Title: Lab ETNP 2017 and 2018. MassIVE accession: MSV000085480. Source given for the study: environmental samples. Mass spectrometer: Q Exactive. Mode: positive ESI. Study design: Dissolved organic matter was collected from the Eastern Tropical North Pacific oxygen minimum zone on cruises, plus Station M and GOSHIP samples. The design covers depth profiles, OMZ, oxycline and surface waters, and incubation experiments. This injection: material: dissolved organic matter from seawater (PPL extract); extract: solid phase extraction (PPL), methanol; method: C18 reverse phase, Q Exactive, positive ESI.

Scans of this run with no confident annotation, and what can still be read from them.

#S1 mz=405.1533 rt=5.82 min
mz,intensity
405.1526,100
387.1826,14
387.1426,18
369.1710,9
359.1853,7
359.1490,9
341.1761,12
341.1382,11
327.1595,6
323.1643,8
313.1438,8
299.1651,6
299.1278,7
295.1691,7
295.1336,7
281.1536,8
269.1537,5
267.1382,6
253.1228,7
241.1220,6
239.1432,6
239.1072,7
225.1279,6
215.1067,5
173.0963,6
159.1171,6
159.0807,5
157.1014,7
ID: The ion is C21H25O8+. A better scan would help confirm this.
Peak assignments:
  m/z 405.1526 precursor
  m/z 359.1490 C20H23O6+
  m/z 341.1382 C20H21O5+
  m/z 327.1595 C20H23O4+
  m/z 313.1438 C19H21O4+
  m/z 299.1651 C19H23O3+
  m/z 299.1278 C18H19O4+
  m/z 295.1336 C19H19O3+
  m/z 281.1536 C19H21O2+
  m/z 269.1537 C18H21O2+
  m/z 267.1382 C18H19O2+
  m/z 253.1228 C17H17O2+
  m/z 241.1220 C16H17O2+
  m/z 239.1432 C17H19O+
  m/z 239.1072 C16H15O2+
  m/z 225.1279 C16H17O+
  m/z 215.1067 C14H15O2+
  m/z 173.0963 C12H13O+
  m/z 159.1171 C12H15+
  m/z 159.0807 C11H11O+
  m/z 157.1014 C12H13+

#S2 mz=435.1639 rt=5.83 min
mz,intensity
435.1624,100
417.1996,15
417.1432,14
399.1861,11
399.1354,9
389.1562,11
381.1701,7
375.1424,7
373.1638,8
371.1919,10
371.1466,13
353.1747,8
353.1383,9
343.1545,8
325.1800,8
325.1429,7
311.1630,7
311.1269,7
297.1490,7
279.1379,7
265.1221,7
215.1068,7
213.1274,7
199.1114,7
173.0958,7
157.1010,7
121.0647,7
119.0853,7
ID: Tentative composition C22H27O9+. A better scan would help confirm this.
Peak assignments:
  m/z 435.1624 precursor
  m/z 373.1638 C21H25O6+
  m/z 353.1383 C21H21O5+
  m/z 343.1545 C20H23O5+
  m/z 325.1429 C20H21O4+
  m/z 311.1269 C19H19O4+
  m/z 297.1490 C19H21O3+
  m/z 279.1379 C19H19O2+
  m/z 265.1221 C18H17O2+
  m/z 215.1068 C14H15O2+
  m/z 213.1274 C15H17O+
  m/z 199.1114 C14H15O+
  m/z 173.0958 C12H13O+
  m/z 157.1010 C12H13+
  m/z 121.0647 C8H9O+
  m/z 119.0853 C9H11+

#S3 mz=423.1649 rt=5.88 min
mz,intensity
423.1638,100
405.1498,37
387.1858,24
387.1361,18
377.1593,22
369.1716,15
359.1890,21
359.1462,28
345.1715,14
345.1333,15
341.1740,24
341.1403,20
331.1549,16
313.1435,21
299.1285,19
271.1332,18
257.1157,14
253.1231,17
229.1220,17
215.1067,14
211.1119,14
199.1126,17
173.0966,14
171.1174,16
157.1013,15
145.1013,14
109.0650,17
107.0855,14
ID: Tentative composition C21H27O9+.
Candidates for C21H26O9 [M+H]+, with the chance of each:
  COC1C(=O)OC2OC34C(=O)OC5CC(C(C)(C)C)C21C53CC1OC(=O)C(C)C14O: 7%
  CC1=CC(=O)C(O)C2(C)C1CC1OC(=O)C(OC=O)C3C(C)C(O)C4(O)OCC13C42: 5%
  something else: 88%
Peak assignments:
  m/z 423.1638 precursor
  m/z 377.1593 C20H25O7+
  m/z 345.1333 C19H21O6+
  m/z 331.1549 C19H23O5+
  m/z 313.1435 C19H21O4+
  m/z 299.1285 C18H19O4+
  m/z 271.1332 C17H19O3+
  m/z 253.1231 C17H17O2+
  m/z 229.1220 C15H17O2+
  m/z 215.1067 C14H15O2+
  m/z 211.1119 C15H15O+
  m/z 199.1126 C14H15O+
  m/z 173.0966 C12H13O+
  m/z 171.1174 C13H15+
  m/z 157.1013 C12H13+
  m/z 145.1013 C11H13+
  m/z 109.0650 C7H9O+
  m/z 107.0855 C8H11+

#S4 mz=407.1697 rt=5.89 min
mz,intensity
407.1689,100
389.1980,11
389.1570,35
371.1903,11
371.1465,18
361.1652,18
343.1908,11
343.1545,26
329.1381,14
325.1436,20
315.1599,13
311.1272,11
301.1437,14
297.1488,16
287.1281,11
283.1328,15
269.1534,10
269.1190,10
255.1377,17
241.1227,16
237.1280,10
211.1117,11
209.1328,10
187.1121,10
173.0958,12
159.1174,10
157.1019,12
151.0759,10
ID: Likely formula C21H26O8 ([M+H]+, ion C21H27O8+).
Peak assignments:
  m/z 407.1689 precursor
  m/z 361.1652 C20H25O6+
  m/z 343.1545 C20H23O5+
  m/z 329.1381 C19H21O5+
  m/z 325.1436 C20H21O4+
  m/z 315.1599 C19H23O4+
  m/z 311.1272 C19H19O4+
  m/z 301.1437 C18H21O4+
  m/z 297.1488 C19H21O3+
  m/z 287.1281 C17H19O4+
  m/z 283.1328 C18H19O3+
  m/z 269.1534 C18H21O2+
  m/z 255.1377 C17H19O2+
  m/z 241.1227 C16H17O2+
  m/z 237.1280 C17H17O+
  m/z 211.1117 C15H15O+
  m/z 209.1328 C16H17+
  m/z 187.1121 C13H15O+
  m/z 173.0958 C12H13O+
  m/z 159.1174 C12H15+
  m/z 157.1019 C12H13+
  m/z 151.0759 C9H11O2+

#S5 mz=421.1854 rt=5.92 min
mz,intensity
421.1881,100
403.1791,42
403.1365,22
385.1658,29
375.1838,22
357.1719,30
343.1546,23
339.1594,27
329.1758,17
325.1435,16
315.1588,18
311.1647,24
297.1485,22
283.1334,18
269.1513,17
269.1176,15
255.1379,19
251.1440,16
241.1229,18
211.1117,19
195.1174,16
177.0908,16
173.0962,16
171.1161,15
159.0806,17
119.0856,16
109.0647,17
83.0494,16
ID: Likely formula C22H28O8 ([M+H]+, ion C22H29O8+).
Peak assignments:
  m/z 421.1881 precursor
  m/z 385.1658 C22H25O6+
  m/z 343.1546 C20H23O5+
  m/z 339.1594 C21H23O4+
  m/z 325.1435 C20H21O4+
  m/z 315.1588 C19H23O4+
  m/z 311.1647 C20H23O3+
  m/z 297.1485 C19H21O3+
  m/z 283.1334 C18H19O3+
  m/z 269.1176 C17H17O3+
  m/z 255.1379 C17H19O2+
  m/z 251.1440 C18H19O+
  m/z 241.1229 C16H17O2+
  m/z 211.1117 C15H15O+
  m/z 195.1174 C15H15+
  m/z 177.0908 C11H13O2+
  m/z 173.0962 C12H13O+
  m/z 171.1161 C13H15+
  m/z 159.0806 C11H11O+
  m/z 119.0856 C9H11+
  m/z 109.0647 C7H9O+
  m/z 83.0494 C5H7O+

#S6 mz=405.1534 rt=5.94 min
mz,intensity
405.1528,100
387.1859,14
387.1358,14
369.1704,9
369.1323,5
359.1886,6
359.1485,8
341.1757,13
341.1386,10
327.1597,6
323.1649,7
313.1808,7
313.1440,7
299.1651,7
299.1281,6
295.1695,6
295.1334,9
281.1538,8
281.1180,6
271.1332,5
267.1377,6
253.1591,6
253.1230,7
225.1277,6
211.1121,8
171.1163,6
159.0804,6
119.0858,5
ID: Tentative composition C21H25O8+. A better scan would help confirm this.
Peak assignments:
  m/z 405.1528 precursor
  m/z 369.1323 C21H21O6+
  m/z 359.1485 C20H23O6+
  m/z 341.1386 C20H21O5+
  m/z 327.1597 C20H23O4+
  m/z 313.1440 C19H21O4+
  m/z 299.1651 C19H23O3+
  m/z 299.1281 C18H19O4+
  m/z 295.1334 C19H19O3+
  m/z 281.1538 C19H21O2+
  m/z 281.1180 C18H17O3+
  m/z 271.1332 C17H19O3+
  m/z 267.1377 C18H19O2+
  m/z 253.1591 C18H21O+
  m/z 253.1230 C17H17O2+
  m/z 225.1277 C16H17O+
  m/z 211.1121 C15H15O+
  m/z 171.1163 C13H15+
  m/z 159.0804 C11H11O+
  m/z 119.0858 C9H11+

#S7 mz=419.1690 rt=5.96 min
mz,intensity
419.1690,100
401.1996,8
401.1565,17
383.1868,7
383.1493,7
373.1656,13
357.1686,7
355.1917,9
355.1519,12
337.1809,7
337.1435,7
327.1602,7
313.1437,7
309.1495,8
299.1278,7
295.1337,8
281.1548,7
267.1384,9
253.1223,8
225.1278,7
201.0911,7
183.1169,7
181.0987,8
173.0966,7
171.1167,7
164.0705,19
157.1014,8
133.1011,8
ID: Tentative composition C22H27O8+.
Peak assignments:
  m/z 419.1690 precursor
  m/z 383.1493 C22H23O6+
  m/z 373.1656 C21H25O6+
  m/z 337.1435 C21H21O4+
  m/z 313.1437 C19H21O4+
  m/z 309.1495 C20H21O3+
  m/z 299.1278 C18H19O4+
  m/z 295.1337 C19H19O3+
  m/z 267.1384 C18H19O2+
  m/z 253.1223 C17H17O2+
  m/z 225.1278 C16H17O+
  m/z 201.0911 C13H13O2+
  m/z 183.1169 C14H15+
  m/z 173.0966 C12H13O+
  m/z 171.1167 C13H15+
  m/z 157.1014 C12H13+
  m/z 133.1011 C10H13+

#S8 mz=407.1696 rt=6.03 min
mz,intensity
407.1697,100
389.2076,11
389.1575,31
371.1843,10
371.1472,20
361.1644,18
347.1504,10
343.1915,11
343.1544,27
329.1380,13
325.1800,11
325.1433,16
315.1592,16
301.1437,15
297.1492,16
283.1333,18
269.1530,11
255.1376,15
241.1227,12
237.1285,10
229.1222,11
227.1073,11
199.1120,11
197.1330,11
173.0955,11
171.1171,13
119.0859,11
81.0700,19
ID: Likely formula C21H26O8 ([M+H]+, ion C21H27O8+).
Peak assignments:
  m/z 407.1697 precursor
  m/z 361.1644 C20H25O6+
  m/z 343.1544 C20H23O5+
  m/z 329.1380 C19H21O5+
  m/z 325.1433 C20H21O4+
  m/z 315.1592 C19H23O4+
  m/z 301.1437 C18H21O4+
  m/z 297.1492 C19H21O3+
  m/z 283.1333 C18H19O3+
  m/z 269.1530 C18H21O2+
  m/z 255.1376 C17H19O2+
  m/z 241.1227 C16H17O2+
  m/z 229.1222 C15H17O2+
  m/z 227.1073 C15H15O2+
  m/z 199.1120 C14H15O+
  m/z 197.1330 C15H17+
  m/z 173.0955 C12H13O+
  m/z 171.1171 C13H15+
  m/z 119.0859 C9H11+
  m/z 81.0700 C6H9+
